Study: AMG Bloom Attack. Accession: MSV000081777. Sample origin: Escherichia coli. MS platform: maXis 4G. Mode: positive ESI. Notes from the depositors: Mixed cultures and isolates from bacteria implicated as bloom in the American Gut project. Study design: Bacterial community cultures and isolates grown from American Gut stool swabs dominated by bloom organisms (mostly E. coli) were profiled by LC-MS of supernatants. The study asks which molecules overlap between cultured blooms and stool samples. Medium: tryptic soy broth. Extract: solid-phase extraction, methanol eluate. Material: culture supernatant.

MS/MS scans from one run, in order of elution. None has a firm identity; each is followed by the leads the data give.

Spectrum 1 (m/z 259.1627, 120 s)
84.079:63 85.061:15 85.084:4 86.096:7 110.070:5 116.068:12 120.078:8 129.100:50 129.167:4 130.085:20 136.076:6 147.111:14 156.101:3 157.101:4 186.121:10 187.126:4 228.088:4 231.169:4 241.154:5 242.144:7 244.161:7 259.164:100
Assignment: Ion formula C12H23N2O4+; adduct and structure open. This scan alone may not settle the call.

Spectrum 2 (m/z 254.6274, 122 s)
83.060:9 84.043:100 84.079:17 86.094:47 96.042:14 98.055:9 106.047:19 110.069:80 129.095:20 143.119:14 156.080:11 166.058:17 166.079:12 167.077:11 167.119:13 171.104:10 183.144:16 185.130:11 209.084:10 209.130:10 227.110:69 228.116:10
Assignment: No formula scored well. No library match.

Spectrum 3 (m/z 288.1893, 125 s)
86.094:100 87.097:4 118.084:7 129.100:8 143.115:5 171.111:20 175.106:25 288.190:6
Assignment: Tentative composition C13H26N3O4+. This scan alone may not settle the call. Much of the strong signal is not assigned to this ion.

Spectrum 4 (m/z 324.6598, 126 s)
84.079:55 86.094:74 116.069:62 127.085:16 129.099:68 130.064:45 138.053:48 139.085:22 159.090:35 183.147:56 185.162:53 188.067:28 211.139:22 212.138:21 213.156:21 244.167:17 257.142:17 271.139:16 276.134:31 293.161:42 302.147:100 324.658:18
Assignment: Low-mass fragments fit 116.069 C5H10NO2+, 84.079 C5H10N+. Commonly read as 84.079 (lysine or pipecolate immonium), though other structures fit. No formula scored well. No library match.

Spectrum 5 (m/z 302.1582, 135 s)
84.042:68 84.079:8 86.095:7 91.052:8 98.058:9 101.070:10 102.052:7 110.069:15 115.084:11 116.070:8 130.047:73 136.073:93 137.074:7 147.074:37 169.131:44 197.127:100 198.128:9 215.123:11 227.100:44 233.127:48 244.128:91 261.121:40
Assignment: Low-mass fragments fit 116.070 C5H10NO2+, 101.070 C4H9N2O+, 86.095 C5H12N+, 84.079 C5H10N+. No formula scored well. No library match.

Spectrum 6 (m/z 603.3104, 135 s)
130.048:4 136.074:8 147.074:12 169.131:7 197.126:9 227.101:3[C10H15N2O4+] 233.126:5 244.127:72 245.130:8 261.121:3 360.189:6 407.190:12 408.194:3 504.242:8[C24H34N5O7+ loss of C5H9NO] 603.311:100[precursor]
Assignment: [M+H]+ of C29H42N6O8; probably CC(C)C(N)C(=O)N1CCCC1C(=O)NC(Cc1ccc(O)cc1)C(=O)N1CCCC1C(=O)NC(CCC(N)=O)C(=O)O or a near isomer. Likely class: Polypeptides.
Ranked candidates for C29H42N6O8 [M+H]+: CC(C)C(N)C(=O)N1CCCC1C(=O)NC(Cc1ccc(O)cc1)C(=O)N1CCCC1C(=O)NC(CCC(N)=O)C(=O)O, p=0.77 | none of these, p=0.23

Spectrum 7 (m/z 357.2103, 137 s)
84.042:48 84.078:49 86.095:100[C5H12N+] 102.053:22 110.068:19 115.085:23[C5H11N2O+] 116.068:13 120.077:13[C3H10N3O2+] 129.100:88 130.047:20 148.058:64 156.074:14 174.063:22 183.148:14[C10H19N2O+ loss of C6H10N2O4] 226.117:43[C10H16N3O3+ loss of C6H13NO2] 227.140:14[C11H19N2O3+ loss of C5H10N2O2] 228.165:10 244.164:28[C11H22N3O3+ loss of C5H7NO2] 263.102:13 325.223:11 334.143:14 339.201:16[C16H27N4O4+ loss of H2O]
Assignment: Likely formula C16H28N4O5 ([M+H]+, ion C16H29N4O5+).

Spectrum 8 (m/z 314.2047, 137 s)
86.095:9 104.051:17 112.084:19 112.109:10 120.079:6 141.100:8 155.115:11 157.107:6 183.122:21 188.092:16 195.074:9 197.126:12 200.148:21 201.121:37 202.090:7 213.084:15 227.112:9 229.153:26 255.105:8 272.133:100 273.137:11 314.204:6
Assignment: Tentative composition C15H28N3O4+. This scan alone may not settle the call.

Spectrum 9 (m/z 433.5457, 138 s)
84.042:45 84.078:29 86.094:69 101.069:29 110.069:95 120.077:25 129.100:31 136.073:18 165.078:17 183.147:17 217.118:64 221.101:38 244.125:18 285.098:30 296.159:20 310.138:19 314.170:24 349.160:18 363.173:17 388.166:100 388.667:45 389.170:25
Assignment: Low-mass fragments fit 101.069 C4H9N2O+. No formula scored well. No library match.

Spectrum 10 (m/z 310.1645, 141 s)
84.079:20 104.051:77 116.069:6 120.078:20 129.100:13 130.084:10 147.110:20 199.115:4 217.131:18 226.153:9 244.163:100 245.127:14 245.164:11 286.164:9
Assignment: Tentative composition C16H24NO5+. May be an in-source fragment.

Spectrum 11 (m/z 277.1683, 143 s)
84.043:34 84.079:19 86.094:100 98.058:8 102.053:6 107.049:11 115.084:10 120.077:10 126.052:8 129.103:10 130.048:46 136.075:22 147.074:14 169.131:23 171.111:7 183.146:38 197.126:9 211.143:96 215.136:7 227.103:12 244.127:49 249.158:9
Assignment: Low-mass fragments fit 102.053 C4H8NO2+. No formula scored well. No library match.

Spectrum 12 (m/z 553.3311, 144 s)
84.079:3 86.094:7 110.070:3 120.078:12 130.048:6 136.074:13 147.074:18 169.132:5[C9H17N2O+] 183.147:12 211.142:15 227.100:4 244.127:100 245.112:54 246.115:5 283.142:6 310.210:6 343.194:6 440.248:3 553.330:67[precursor]
Assignment: Tentatively CC(C)CC(N)C(=O)N1CCCC1C(=O)NC(C(=O)N1CCCC1C(=O)NC(CCC(N)=O)C(=O)O)C(C)C or a related isomer (C26H44N6O7, [M+H]+).
Ranked candidates for C26H44N6O7 [M+H]+: CC(C)CC(N)C(=O)N1CCCC1C(=O)NC(C(=O)N1CCCC1C(=O)NC(CCC(N)=O)C(=O)O)C(C)C, p=0.58 | CCC(C)C(N)C(=O)N1CCCC1C(=O)NC(C(=O)N1CCCC1C(=O)NC(CCC(N)=O)C(=O)O)C(C)C (in silico), p=0.05 | none of these, p=0.37

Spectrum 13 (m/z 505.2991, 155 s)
86.094:7 136.073:22 229.153:100[C11H21N2O3+] 230.156:13 249.158:12 277.152:4
Assignment: Tentatively CCC(C)C(NC(=O)C1CCCN1C(=O)C(NC(=O)C(N)Cc1ccc(O)cc1)C(C)CC)C(=O)O or a related isomer (C26H40N4O6, [M+H]+). Likely class: Polypeptides.
Ranked candidates for C26H40N4O6 [M+H]+: CCC(C)C(NC(=O)C1CCCN1C(=O)C(NC(=O)C(N)Cc1ccc(O)cc1)C(C)CC)C(=O)O, p=0.38 | CCC(C)C(NC(=O)C1CCCN1C(=O)C(CC(C)C)NC(=O)C(N)Cc1ccc(O)cc1)C(=O)O (in silico), p=0.03 | CCC(C)C(NC(=O)C(N)Cc1ccc(O)cc1)C(=O)N1CCCC1C(=O)NC(CC(C)C)C(=O)O (in silico), p=0.03 | none of these, p=0.56

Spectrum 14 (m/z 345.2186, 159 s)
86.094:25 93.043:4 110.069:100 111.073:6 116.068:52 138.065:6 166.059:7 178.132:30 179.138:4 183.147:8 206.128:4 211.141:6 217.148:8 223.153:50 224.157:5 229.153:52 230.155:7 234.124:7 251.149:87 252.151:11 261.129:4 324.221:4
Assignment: Likely magnesium adduct ion: MgC13H34N2O5Na+.

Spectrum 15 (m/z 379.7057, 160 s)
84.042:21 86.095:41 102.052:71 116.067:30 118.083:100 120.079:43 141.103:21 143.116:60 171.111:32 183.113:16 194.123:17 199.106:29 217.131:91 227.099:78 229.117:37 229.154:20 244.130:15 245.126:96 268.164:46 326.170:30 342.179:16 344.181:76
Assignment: Low-mass fragments fit 141.103 C7H13N2O+, 86.095 C5H12N+. Commonly read as 86.095 (leucine or isoleucine immonium), though other structures fit. No formula scored well. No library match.

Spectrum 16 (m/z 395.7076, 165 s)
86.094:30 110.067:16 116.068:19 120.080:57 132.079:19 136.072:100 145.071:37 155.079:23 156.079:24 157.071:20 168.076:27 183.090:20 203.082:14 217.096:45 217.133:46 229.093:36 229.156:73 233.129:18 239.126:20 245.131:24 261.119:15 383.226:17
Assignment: No formula scored well. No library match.

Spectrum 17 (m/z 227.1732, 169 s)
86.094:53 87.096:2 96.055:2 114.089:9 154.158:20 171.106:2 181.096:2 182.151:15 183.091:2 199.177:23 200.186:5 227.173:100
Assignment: Ion formula C12H23N2O2+; adduct and structure open. This scan alone may not settle the call.

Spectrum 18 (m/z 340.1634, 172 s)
86.094:12 107.048:12 116.068:41 117.071:5 120.078:5 137.071:8[C7H9N2O+] 167.073:6 168.049:16 168.076:6[C7H10N3O2+ loss of C12H12O] 185.104:11 194.116:4[C11H16NO2+ loss of C8H6N2O] 195.090:8[C13H11N2+ loss of C6H11NO3] 197.103:5 210.121:9 212.115:54 213.120:17 219.099:7 233.114:7 234.121:98[C12H16N3O2+ loss of C7H6O] 235.123:11 325.207:9 340.162:100[precursor]
Assignment: Likely formula C19H21N3O3 ([M+H]+, ion C19H22N3O3+). This scan alone may not settle the call.

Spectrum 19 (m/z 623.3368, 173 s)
86.094:6 120.079:4 156.101:5[C8H14NO2+] 167.080:4 212.102:23[C9H14N3O3+] 217.131:4 227.097:3 229.153:100[C11H21N2O3+] 230.116:4 230.155:10 245.122:3 281.146:19[C9H21N4O6+] 282.151:4 309.141:12 395.189:13 440.250:13 492.243:4 584.325:4 606.311:21[C29H44N5O9+ loss of NH3] 607.316:7 623.339:3[precursor]
Assignment: Likely formula C29H46N6O9 ([M+H]+, ion C29H47N6O9+).

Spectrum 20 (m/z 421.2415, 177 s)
116.067:9 120.078:5 136.098:3 151.120:60[C4H15N4O2+] 152.123:5 179.118:16[C10H15N2O+] 183.092:5[C12H11N2+] 207.111:100[C11H15N2O2+] 208.112:8 215.136:51 244.138:3
Assignment: Likely formula C21H32N4O5 ([M+H]+, ion C21H33N4O5+). Likely class: Carboxylic acids and derivatives.

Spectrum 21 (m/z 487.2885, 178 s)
105.068:11[C8H9+] 116.067:7 120.079:6 129.068:4 130.065:6[C9H8N+] 132.079:46[C9H10N+] 133.083:7 144.079:4 188.140:52 189.146:8 215.137:100[C10H19N2O3+] 216.138:11 229.132:17[C14H17N2O+] 245.164:23[C15H21N2O+] 257.122:4 272.155:5 273.158:55[C16H21N2O2+] 274.158:6 374.203:35[C20H28N3O4+ loss of C6H11NO] 375.210:14 441.291:4 487.288:38[precursor]
Assignment: Likely formula C26H38N4O5 ([M+H]+, ion C26H39N4O5+).

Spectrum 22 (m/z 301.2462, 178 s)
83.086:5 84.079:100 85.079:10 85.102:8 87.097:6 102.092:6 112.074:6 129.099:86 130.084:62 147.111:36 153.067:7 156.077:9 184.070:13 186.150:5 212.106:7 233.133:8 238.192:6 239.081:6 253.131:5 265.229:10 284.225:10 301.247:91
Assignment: Ion formula C16H33N2O3+; adduct and structure open. This scan alone may not settle the call.
